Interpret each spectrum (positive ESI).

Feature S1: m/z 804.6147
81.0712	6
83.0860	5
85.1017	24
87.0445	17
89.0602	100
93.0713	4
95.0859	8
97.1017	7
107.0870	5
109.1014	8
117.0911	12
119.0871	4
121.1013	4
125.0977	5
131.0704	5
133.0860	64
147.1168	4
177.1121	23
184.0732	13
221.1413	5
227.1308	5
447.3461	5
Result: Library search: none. No confident formula. By mass alone: 117.0911 C6H13O2+, 109.1014 C8H13+, 97.1017 C7H13+, 95.0859 C7H11+, 89.0602 C4H9O2+, 87.0445 C4H7O2+, 85.1017 C6H13+, 83.0860 C6H11+. Often a marker: 89.0602 (polyethylene glycol unit); isomers are possible. tR 338 s.

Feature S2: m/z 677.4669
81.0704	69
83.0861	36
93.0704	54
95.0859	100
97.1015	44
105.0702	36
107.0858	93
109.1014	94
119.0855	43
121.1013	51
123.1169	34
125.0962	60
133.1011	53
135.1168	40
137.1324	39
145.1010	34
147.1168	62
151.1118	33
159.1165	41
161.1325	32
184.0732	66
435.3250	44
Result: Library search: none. Tentative formulas, best first: C45H61N2O3+, score 0.12. By mass alone: 161.1325 C12H17+, 159.1165 C12H15+, 151.1118 C10H15O+, 147.1168 C11H15+, 145.1010 C11H13+, 137.1324 C10H17+, 135.1168 C10H15+, 123.1169 C9H15+, 119.0855 C9H11+, 109.1014 C8H13+, 107.0858 C8H11+, 105.0702 C8H9+, 97.1015 C7H13+, 95.0859 C7H11+, 93.0704 C7H9+, 83.0861 C6H11+, 81.0704 C6H9+. tR 338 s.

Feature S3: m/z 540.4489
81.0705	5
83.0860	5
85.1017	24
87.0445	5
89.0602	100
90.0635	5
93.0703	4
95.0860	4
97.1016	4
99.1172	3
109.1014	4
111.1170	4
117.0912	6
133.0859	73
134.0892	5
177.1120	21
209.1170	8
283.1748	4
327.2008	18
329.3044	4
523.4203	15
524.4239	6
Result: [M+NH4]+ of C28H58O8; a weak lead is CCCCCCCCCCCCCCOCCOCCOCCOCCOCCOCCOCCO or something close to it. Class: Organooxygen compounds. Estimated probability 0.52. tR 342 s.
Assigned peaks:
523.4203 C28H59O8+ (loss of NH3)
327.2008 C14H31O8+
283.1748 C12H27O7+
209.1170 C12H17O3+
117.0912 C6H13O2+
97.1016 C7H13+
95.0860 C7H11+
93.0703 C7H9+
87.0445 C4H7O2+
85.1017 C6H13+
83.0860 C6H11+
81.0705 C6H9+
Structure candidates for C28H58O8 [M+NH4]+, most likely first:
CCCCCCCCCCCCCCOCCOCCOCCOCCOCCOCCOCCO: 52%
not listed: 48%

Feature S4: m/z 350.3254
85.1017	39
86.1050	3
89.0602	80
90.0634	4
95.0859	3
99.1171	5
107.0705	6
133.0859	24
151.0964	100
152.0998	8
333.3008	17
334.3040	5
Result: [M+NH4]+ of C19H40O4; a weak lead is 2-[2-(2-tridecoxyethoxy)ethoxy]ethanol, CCCCCCCCCCCCCOCCOCCOCCO or something close to it. Class: Organooxygen compounds. Estimated probability 0.56. tR 335 s.
Assigned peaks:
333.3008 C19H41O4+ (loss of NH3)
151.0964 C6H15O4+ (loss of C13H29N)
107.0705 C4H11O3+
99.1171 C7H15+
85.1017 C6H13+
Structure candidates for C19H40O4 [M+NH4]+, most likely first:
2-[2-(2-tridecoxyethoxy)ethoxy]ethanol, CCCCCCCCCCCCCOCCOCCOCCO: 56%
2-[2-[2-(11-methyldodecoxy)ethoxy]ethoxy]ethanol, CC(C)CCCCCCCCCCOCCOCCOCCO: 7%
not listed: 37%

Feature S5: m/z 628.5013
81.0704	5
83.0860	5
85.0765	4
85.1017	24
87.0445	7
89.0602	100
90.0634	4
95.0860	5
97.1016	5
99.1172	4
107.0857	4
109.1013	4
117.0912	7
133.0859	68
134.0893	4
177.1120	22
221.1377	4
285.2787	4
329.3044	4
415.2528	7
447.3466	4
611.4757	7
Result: [M+NH4]+ of C32H66O10; a weak lead is CCCCCCCCCCCCCCOCCOCCOCCOCCOCCOCCOCCOCCOCCO or something close to it. Class: Organooxygen compounds. Estimated probability 0.51. tR 340 s.
Assigned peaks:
611.4757 C32H67O10+ (loss of NH3)
415.2528 C18H39O10+
221.1377 C10H21O5+
177.1120 C8H17O4+
117.0912 C6H13O2+
109.1013 C8H13+
97.1016 C7H13+
95.0860 C7H11+
89.0602 C4H9O2+
87.0445 C4H7O2+
85.1017 C6H13+
83.0860 C6H11+
81.0704 C6H9+

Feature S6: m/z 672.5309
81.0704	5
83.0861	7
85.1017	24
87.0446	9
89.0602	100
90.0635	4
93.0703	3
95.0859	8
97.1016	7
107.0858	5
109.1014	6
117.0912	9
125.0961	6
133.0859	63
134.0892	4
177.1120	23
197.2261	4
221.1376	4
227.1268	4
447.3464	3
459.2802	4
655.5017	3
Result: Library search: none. No confident formula. By mass alone: 117.0912 C6H13O2+, 109.1014 C8H13+, 97.1016 C7H13+, 95.0859 C7H11+, 89.0602 C4H9O2+, 87.0446 C4H7O2+, 85.1017 C6H13+, 83.0861 C6H11+, 81.0704 C6H9+. Often a marker: 89.0602 (polyethylene glycol unit); isomers are possible. tR 341 s.

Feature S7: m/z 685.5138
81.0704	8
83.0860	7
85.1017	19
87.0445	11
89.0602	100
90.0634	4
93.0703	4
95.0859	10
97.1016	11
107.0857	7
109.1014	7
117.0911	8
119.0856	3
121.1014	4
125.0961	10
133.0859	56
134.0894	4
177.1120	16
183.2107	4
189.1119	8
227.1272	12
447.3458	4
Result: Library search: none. No confident formula. By mass alone: 117.0911 C6H13O2+, 109.1014 C8H13+, 107.0857 C8H11+, 97.1016 C7H13+, 95.0859 C7H11+, 89.0602 C4H9O2+, 87.0445 C4H7O2+, 85.1017 C6H13+, 83.0860 C6H11+, 81.0704 C6H9+. Often a marker: 89.0602 (polyethylene glycol unit); isomers are possible. tR 336 s.

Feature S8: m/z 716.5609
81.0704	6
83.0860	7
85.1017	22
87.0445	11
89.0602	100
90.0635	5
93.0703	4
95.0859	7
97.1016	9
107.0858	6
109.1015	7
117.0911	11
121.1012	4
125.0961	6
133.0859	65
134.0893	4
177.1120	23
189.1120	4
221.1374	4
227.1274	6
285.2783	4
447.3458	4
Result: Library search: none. No confident formula. By mass alone: 117.0911 C6H13O2+, 109.1015 C8H13+, 107.0858 C8H11+, 97.1016 C7H13+, 95.0859 C7H11+, 89.0602 C4H9O2+, 87.0445 C4H7O2+, 85.1017 C6H13+, 83.0860 C6H11+, 81.0704 C6H9+. Often a marker: 89.0602 (polyethylene glycol unit); isomers are possible. tR 339 s.

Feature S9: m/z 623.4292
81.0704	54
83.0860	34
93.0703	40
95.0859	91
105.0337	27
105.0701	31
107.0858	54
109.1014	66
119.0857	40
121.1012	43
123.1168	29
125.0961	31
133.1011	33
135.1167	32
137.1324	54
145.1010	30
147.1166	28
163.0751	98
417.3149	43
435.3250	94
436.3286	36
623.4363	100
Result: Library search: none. Tentative formulas, best first: C39H59O6+, score 0.87. If right, neutral C39H58O6, [M+H]+. Assuming C39H59O6+: assigned ions: 435.3250 C30H43O2+, 417.3149 C30H41O+, 163.0751 C10H11O2+, 147.1166 C11H15+, 145.1010 C11H13+, 137.1324 C10H17+, 135.1167 C10H15+, 123.1168 C9H15+, 119.0857 C9H11+, 109.1014 C8H13+, 107.0858 C8H11+, 105.0701 C8H9+, 105.0337 C7H5O+, 95.0859 C7H11+, 93.0703 C7H9+, 83.0860 C6H11+, 81.0704 C6H9+. tR 337 s.

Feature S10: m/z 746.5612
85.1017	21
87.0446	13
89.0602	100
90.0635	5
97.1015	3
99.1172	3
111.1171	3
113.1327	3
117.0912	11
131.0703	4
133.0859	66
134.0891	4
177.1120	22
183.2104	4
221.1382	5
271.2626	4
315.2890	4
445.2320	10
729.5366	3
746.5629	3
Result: [M+NH4]+ of C37H76O13; a weak lead is CCCCCCCCCCCCCOCCOCCOCCOCCOCCOCCOCCOCCOCCOCCOCCOCCO or something close to it. Estimated probability 0.51. tR 333 s.
Assigned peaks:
746.5629 C37H80NO13+ precursor
271.2626 C17H35O2+
221.1382 C10H21O5+
183.2104 C13H27+
177.1120 C8H17O4+
131.0703 C6H11O3+
117.0912 C6H13O2+
89.0602 C4H9O2+
87.0446 C4H7O2+
85.1017 C6H13+
Structure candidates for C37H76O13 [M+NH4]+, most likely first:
CCCCCCCCCCCCCOCCOCCOCCOCCOCCOCCOCCOCCOCCOCCOCCOCCO: 37%
CC(C)CCCCCCCCCCOCCOCCOCCOCCOCCOCCOCCOCCOCCOCCOCCOCCO: 4%
not listed: 59%

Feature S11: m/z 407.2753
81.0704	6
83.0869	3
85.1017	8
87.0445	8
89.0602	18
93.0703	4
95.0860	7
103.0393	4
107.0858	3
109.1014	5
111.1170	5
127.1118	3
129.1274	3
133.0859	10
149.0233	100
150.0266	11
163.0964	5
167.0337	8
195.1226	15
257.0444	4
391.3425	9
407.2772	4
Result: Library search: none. No confident formula. By mass alone: 111.1170 C8H15+, 109.1014 C8H13+, 95.0860 C7H11+, 89.0602 C4H9O2+, 87.0445 C4H7O2+, 85.1017 C6H13+, 81.0704 C6H9+. Often a marker: 89.0602 (polyethylene glycol unit); isomers are possible. tR 338 s.

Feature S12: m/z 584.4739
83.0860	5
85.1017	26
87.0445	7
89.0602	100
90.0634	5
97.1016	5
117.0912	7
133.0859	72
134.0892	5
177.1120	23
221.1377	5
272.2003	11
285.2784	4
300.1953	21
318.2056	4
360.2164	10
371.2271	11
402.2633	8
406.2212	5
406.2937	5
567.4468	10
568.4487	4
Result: [M+NH4]+ of C30H62O9; a weak lead is CCCCCCCCCCCCCCOCCOCCOCCOCCOCCOCCOCCOCCO or something close to it. Class: Organooxygen compounds. Estimated probability 0.62. tR 340 s.
Assigned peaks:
567.4468 C30H63O9+ (loss of NH3)
371.2271 C16H35O9+
285.2784 C18H37O2+
272.2003 C18H26NO+
221.1377 C10H21O5+
177.1120 C8H17O4+
117.0912 C6H13O2+
97.1016 C7H13+
89.0602 C4H9O2+
87.0445 C4H7O2+
85.1017 C6H13+
83.0860 C6H11+
Structure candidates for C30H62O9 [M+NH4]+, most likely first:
CCCCCCCCCCCCCCOCCOCCOCCOCCOCCOCCOCCOCCO: 62%
not listed: 38%

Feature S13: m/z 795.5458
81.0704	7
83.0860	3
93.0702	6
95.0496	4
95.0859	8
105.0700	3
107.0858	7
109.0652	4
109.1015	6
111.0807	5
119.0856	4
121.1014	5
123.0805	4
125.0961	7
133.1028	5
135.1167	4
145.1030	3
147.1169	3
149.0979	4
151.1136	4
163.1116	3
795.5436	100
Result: [M+Na]+ of C39H80O14; a weak lead is CCCCCCCCCCCCCOCCOCCOCCOCCOCCOCCOCCOCCOCCOCCOCCOCCOCCO or something close to it. Another ion of the same compound would help confirm this. Estimated probability 0.50. tR 337 s.
Assigned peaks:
795.5436 C39H80NaO14+ precursor
163.1116 C11H15O+
147.1169 C11H15+
135.1167 C10H15+
119.0856 C9H11+
111.0807 C7H11O+
109.1015 C8H13+
109.0652 C7H9O+
107.0858 C8H11+
105.0700 C8H9+
95.0859 C7H11+
95.0496 C6H7O+
93.0702 C7H9+
83.0860 C6H11+
81.0704 C6H9+

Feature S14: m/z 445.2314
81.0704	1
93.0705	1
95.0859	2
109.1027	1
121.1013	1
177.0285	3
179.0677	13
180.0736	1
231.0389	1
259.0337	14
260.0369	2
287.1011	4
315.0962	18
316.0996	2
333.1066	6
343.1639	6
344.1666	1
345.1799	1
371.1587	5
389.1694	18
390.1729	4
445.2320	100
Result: Tentatively dibutyl 2-dibutoxyphosphorylbutanedioate, CCCCOC(=O)CC(C(=O)OCCCC)P(=O)(OCCCC)OCCCC (C20H39O7P, [M+Na]+). Class: Organic phosphonic acids and derivatives. Estimated probability 0.52. tR 332 s.
Assigned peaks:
445.2320 C20H39NaO7P+ precursor
389.1694 C16H31NaO7P+ (loss of C4H8)
371.1587 C16H29NaO6P+ (loss of C4H10O)
345.1799 C15H31NaO5P+ (loss of C5H8O2)
343.1639 C15H29NaO5P+ (loss of C5H10O2)
333.1066 C12H23NaO7P+ (loss of C8H16)
315.0962 C12H21NaO6P+ (loss of C8H18O)
287.1011 C11H21NaO5P+ (loss of C9H18O2)
259.0337 C8H13NaO6P+ (loss of C12H26O)
231.0389 C7H13NaO5P+
179.0677 C8H12NaO3+
177.0285 C4H11NaO4P+
95.0859 C7H11+
93.0705 C7H9+
81.0704 C6H9+
Structure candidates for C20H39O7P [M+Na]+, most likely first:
dibutyl 2-dibutoxyphosphorylbutanedioate, CCCCOC(=O)CC(C(=O)OCCCC)P(=O)(OCCCC)OCCCC: 52%
CC(C)COC(=O)CC(C(=O)OCC(C)C)P(=O)(OCC(C)C)OCC(C)C (in silico): 6%
not listed: 42%

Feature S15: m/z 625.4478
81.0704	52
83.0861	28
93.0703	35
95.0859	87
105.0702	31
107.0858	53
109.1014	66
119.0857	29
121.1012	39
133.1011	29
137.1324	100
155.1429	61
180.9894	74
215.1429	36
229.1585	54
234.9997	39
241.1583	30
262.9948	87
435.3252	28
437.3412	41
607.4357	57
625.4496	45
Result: Best ion formula, uncertain: C39H61O6+. This scan alone may not settle the call. Estimated probability 0.74. tR 342 s.
Assigned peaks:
625.4496 C39H61O6+ precursor
607.4357 C39H59O5+ (loss of H2O)
437.3412 C30H45O2+ (loss of C9H16O4)
435.3252 C30H43O2+ (loss of C9H18O4)
241.1583 C17H21O+
229.1585 C16H21O+
215.1429 C15H19O+
155.1429 C10H19O+
137.1324 C10H17+
119.0857 C9H11+
109.1014 C8H13+
107.0858 C8H11+
105.0702 C8H9+
95.0859 C7H11+
93.0703 C7H9+
83.0861 C6H11+
81.0704 C6H9+

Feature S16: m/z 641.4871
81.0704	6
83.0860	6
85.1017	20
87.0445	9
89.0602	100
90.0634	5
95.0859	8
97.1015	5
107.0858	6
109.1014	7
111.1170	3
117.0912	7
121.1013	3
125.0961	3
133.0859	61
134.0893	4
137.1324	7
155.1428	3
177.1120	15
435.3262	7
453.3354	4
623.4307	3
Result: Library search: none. No confident formula. By mass alone: 137.1324 C10H17+, 117.0912 C6H13O2+, 109.1014 C8H13+, 107.0858 C8H11+, 97.1015 C7H13+, 95.0859 C7H11+, 89.0602 C4H9O2+, 87.0445 C4H7O2+, 85.1017 C6H13+, 83.0860 C6H11+, 81.0704 C6H9+. Often a marker: 89.0602 (polyethylene glycol unit); isomers are possible. tR 335 s.

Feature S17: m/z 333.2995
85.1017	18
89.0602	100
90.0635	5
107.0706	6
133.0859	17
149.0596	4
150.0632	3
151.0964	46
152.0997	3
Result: [M+H]+ of C19H40O4; a weak lead is 2-[2-(2-tridecoxyethoxy)ethoxy]ethanol, CCCCCCCCCCCCCOCCOCCOCCO or something close to it. Class: Organooxygen compounds. Estimated probability 0.62. tR 341 s.
Assigned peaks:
151.0964 C6H15O4+ (loss of C13H26)
107.0706 C4H11O3+
85.1017 C6H13+
Structure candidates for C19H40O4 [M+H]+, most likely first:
2-[2-(2-tridecoxyethoxy)ethoxy]ethanol, CCCCCCCCCCCCCOCCOCCOCCO: 62%
2-[2-[2-(11-methyldodecoxy)ethoxy]ethoxy]ethanol, CC(C)CCCCCCCCCCOCCOCCOCCO: 4%
not listed: 34%

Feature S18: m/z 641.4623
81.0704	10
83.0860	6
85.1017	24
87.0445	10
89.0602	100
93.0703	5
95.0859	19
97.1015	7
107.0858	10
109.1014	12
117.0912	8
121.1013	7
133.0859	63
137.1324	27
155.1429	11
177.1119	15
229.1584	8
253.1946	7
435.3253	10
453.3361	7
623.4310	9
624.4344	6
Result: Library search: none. No confident formula. By mass alone: 155.1429 C10H19O+, 137.1324 C10H17+, 117.0912 C6H13O2+, 109.1014 C8H13+, 107.0858 C8H11+, 97.1015 C7H13+, 95.0859 C7H11+, 89.0602 C4H9O2+, 87.0445 C4H7O2+, 85.1017 C6H13+, 83.0860 C6H11+, 81.0704 C6H9+. Often a marker: 89.0602 (polyethylene glycol unit); isomers are possible. tR 333 s.

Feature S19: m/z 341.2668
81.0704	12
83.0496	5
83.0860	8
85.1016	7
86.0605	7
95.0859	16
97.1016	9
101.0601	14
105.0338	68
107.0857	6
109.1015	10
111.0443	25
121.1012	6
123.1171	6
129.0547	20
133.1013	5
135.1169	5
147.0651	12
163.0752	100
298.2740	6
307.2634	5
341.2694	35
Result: Best ion formula, uncertain: C20H37O4+. This scan alone may not settle the call. Estimated probability 0.69. tR 337 s.
Assigned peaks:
341.2694 C20H37O4+ precursor
163.0752 C10H11O2+ (loss of C10H26O2)
147.0651 C6H11O4+ (loss of C14H26)
135.1169 C10H15+
129.0547 C6H9O3+
123.1171 C9H15+
111.0443 C6H7O2+
109.1015 C8H13+
107.0857 C8H11+
105.0338 C7H5O+
101.0601 C5H9O2+
97.1016 C7H13+
95.0859 C7H11+
85.1016 C6H13+
83.0860 C6H11+
83.0496 C5H7O+
81.0704 C6H9+

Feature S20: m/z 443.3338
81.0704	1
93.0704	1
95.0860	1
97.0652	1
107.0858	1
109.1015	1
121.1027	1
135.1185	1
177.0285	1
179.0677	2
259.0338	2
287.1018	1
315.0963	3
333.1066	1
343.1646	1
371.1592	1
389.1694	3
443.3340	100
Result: Ion formula C23H48NaO6+; adduct and structure open. Another ion of the same compound would help confirm this. tR 334 s.

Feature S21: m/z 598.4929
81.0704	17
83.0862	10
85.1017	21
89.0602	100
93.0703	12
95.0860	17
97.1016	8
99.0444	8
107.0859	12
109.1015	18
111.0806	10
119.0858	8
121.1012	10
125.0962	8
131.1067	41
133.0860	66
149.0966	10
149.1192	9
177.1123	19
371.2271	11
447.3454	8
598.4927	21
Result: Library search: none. No confident formula. By mass alone: 131.1067 C7H15O2+, 119.0858 C9H11+, 111.0806 C7H11O+, 109.1015 C8H13+, 107.0859 C8H11+, 99.0444 C5H7O2+, 97.1016 C7H13+, 95.0860 C7H11+, 93.0703 C7H9+, 89.0602 C4H9O2+, 85.1017 C6H13+, 83.0862 C6H11+, 81.0704 C6H9+. Often a marker: 89.0602 (polyethylene glycol unit); isomers are possible. tR 339 s.

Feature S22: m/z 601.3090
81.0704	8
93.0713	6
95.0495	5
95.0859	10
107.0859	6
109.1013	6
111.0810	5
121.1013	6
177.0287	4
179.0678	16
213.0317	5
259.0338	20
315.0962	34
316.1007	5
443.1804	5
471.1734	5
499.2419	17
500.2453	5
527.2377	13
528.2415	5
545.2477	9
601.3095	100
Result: C28H51NaO10P+; most likely C28H51O10P as [M+Na]+. No structure assigned. This scan alone may not settle the call. Estimated probability 0.74. tR 344 s.
Assigned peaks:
601.3095 C28H51NaO10P+ precursor
545.2477 C24H43NaO10P+ (loss of C4H8)
527.2377 C24H41NaO9P+ (loss of C4H10O)
499.2419 C23H41NaO8P+ (loss of C5H10O2)
443.1804 C19H33NaO8P+ (loss of C9H18O2)
315.0962 C12H21NaO6P+
259.0338 C8H13NaO6P+
179.0678 C8H12NaO3+
177.0287 C4H11NaO4P+
111.0810 C7H11O+
109.1013 C8H13+
107.0859 C8H11+
95.0859 C7H11+
95.0495 C6H7O+
81.0704 C6H9+

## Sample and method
Listed for the study as a whole: Homo sapiens, environmental samples
Acquired on: Orbitrap (Q-Exactive)
Preparation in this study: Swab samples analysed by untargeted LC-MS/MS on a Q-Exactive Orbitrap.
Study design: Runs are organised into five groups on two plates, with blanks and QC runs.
Sample metadata: material: swab
